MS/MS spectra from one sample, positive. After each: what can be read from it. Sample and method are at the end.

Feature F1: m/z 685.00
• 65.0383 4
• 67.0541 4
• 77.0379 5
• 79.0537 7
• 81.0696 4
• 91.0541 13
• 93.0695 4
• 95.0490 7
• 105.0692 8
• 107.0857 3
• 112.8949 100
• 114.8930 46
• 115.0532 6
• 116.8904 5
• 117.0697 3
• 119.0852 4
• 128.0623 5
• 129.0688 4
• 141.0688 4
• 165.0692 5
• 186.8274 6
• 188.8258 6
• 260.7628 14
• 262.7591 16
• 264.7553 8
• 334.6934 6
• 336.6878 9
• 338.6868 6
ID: Reads as inorganic or metal-containing ion. Retention 506 s.

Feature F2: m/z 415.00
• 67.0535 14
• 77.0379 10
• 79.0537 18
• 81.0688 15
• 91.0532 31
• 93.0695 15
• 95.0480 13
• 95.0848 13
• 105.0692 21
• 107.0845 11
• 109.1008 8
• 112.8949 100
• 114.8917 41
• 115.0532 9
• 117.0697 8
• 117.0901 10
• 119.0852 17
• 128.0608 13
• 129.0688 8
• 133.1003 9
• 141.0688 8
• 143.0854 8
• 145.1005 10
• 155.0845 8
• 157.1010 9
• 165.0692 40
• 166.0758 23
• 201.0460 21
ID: Reads as inorganic or metal-containing ion. A better scan would help confirm this. Retention 506 s.

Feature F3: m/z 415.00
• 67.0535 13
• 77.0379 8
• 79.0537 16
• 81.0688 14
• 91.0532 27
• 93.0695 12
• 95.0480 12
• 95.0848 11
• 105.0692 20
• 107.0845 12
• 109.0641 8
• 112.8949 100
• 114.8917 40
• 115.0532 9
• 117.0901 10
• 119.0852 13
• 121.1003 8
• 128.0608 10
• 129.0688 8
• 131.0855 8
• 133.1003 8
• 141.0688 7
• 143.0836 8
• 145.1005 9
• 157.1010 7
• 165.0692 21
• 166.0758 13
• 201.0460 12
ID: Reads as inorganic or metal-containing ion. A better scan would help confirm this. Retention 506 s.

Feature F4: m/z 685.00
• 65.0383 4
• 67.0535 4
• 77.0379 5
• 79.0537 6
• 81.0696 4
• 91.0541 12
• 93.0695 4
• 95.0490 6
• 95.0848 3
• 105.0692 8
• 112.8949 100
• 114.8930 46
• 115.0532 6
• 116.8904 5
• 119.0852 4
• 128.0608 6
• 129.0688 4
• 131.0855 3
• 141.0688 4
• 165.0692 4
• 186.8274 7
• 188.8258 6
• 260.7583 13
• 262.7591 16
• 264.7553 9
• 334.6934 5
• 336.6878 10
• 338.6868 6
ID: Reads as inorganic or metal-containing ion. Retention 506 s.

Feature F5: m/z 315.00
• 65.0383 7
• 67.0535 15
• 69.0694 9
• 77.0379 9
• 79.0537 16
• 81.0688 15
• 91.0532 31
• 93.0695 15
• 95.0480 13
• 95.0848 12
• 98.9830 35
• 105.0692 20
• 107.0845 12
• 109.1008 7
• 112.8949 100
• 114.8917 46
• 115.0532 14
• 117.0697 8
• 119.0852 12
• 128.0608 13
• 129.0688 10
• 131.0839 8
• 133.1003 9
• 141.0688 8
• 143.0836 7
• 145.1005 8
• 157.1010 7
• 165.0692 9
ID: Reads as inorganic or metal-containing ion. A better scan would help confirm this. Retention 506 s.

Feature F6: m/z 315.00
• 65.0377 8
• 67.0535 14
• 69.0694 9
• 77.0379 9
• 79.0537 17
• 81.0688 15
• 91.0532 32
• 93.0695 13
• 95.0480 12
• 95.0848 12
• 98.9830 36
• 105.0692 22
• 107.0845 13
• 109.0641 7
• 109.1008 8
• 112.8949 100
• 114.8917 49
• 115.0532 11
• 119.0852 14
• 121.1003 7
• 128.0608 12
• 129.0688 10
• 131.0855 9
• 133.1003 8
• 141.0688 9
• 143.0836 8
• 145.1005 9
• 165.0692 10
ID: Reads as inorganic or metal-containing ion. A better scan would help confirm this. Retention 506 s.

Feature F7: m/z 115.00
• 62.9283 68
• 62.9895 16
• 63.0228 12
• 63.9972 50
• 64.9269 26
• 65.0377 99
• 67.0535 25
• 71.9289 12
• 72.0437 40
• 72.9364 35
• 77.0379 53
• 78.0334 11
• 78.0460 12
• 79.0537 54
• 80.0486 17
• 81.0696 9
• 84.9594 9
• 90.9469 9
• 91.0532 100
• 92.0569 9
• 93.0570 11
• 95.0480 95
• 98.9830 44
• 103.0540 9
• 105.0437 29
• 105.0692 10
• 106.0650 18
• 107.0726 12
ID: Not annotated. Retention 506 s.

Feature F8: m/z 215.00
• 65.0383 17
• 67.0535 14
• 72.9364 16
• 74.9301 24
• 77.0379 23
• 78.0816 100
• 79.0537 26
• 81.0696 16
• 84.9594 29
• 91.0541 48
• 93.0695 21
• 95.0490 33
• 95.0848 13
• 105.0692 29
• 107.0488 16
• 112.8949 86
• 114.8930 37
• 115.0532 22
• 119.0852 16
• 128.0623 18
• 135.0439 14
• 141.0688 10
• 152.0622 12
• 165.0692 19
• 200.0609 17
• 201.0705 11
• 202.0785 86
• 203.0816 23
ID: Fragments with one fitting formula: 107.0488 C7H7O+, 95.0490 C6H7O+, 91.0541 C7H7+, 65.0383 C5H5+. Commonly read as 91.0541 (benzyl or tropylium), though other structures fit. Retention 506 s.

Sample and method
Study organism: Water
Method: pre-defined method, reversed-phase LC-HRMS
Material: river water passive sampler extract
Keywords: Network
Repository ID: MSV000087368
